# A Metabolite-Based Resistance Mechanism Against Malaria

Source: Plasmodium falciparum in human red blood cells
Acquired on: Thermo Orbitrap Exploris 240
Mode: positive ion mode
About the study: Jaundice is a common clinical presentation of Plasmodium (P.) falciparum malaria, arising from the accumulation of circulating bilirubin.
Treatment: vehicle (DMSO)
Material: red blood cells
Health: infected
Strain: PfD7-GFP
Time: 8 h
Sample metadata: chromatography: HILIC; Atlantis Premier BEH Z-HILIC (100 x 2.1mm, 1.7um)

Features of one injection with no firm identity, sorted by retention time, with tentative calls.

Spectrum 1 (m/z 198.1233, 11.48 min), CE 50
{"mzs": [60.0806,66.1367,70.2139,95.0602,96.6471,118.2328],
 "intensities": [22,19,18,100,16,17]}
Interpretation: C9H16N3O2+; most likely C9H15N3O2 as [M+H]+. No structure assigned.
Peaks:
- 60.0806 C3H10N+ (loss of C6H6N2O2)
- 95.0602 C5H7N2+ (loss of C4H9NO2)

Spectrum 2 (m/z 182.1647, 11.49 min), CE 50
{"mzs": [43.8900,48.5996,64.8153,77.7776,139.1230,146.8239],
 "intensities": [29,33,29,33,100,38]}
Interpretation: Ion formula C10H20N3+; adduct and structure open. A better scan would help confirm this. Some main peaks are unassigned, so the spectrum may be mixed.

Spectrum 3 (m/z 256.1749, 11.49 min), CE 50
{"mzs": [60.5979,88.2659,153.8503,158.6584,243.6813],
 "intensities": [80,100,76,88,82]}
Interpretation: Best ion formula, uncertain: C10H26NO6+. This ion alone may not settle the call. Some main peaks are unassigned, so the spectrum may be mixed.
